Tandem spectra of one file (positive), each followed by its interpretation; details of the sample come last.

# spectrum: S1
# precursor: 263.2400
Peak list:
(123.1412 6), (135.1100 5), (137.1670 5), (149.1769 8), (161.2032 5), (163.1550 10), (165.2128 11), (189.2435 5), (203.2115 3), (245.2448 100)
The ion is C18H31O+. A better scan would help confirm this. Much of the strong signal is not assigned to this ion. Eluted at 5087 s.

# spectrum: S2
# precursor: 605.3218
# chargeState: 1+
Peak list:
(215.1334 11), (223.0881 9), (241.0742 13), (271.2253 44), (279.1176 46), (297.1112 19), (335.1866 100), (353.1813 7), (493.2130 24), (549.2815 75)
The ion is C33H51O6P2+. A better scan would help confirm this. Eluted at 5157 s.

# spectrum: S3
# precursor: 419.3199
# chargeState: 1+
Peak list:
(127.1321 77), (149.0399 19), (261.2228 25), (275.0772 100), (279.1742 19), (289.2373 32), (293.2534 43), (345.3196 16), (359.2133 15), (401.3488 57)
Ion formula probably C26H43O4+. A better scan would help confirm this. Much of the strong signal is not assigned to this ion. Eluted at 5159 s.

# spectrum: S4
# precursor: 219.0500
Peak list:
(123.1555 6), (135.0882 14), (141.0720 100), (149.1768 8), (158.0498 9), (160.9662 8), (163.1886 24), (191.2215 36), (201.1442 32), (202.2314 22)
The ion is C12H11O2S+. A better scan would help confirm this. Much of the strong signal is not assigned to this ion. Eluted at 5179 s.

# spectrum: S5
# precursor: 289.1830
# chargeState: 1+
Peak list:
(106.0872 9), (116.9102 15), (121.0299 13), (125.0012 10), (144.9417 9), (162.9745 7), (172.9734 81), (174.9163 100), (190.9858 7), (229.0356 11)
Ion formula probably C18H25O3+. A better scan would help confirm this. Eluted at 5201 s.

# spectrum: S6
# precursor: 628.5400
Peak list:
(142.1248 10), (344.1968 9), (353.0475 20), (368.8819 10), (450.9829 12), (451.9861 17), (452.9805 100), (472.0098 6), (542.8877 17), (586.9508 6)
Reads as inorganic or metal-containing ion. Estimated probability 0.80. Eluted at 5209 s.

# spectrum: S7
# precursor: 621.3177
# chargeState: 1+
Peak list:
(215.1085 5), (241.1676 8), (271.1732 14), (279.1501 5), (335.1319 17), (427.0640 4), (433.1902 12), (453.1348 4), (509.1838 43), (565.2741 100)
The ion is C33H51O7P2+. A better scan would help confirm this. Eluted at 5213 s.

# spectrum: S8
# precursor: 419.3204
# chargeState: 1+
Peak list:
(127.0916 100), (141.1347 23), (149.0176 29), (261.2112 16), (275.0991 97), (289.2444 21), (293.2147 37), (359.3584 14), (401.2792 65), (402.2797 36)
Ion formula probably C26H43O4+. A better scan would help confirm this. Much of the strong signal is not assigned to this ion. Eluted at 5224 s.

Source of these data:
Source: Mus musculus
MS platform: LTQ Orbitrap Velos
Preparation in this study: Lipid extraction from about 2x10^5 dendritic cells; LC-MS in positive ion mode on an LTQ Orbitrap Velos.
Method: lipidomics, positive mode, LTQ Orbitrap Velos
Material: dendritic cells
Treatment: untreated
Time: 0 h
Dataset: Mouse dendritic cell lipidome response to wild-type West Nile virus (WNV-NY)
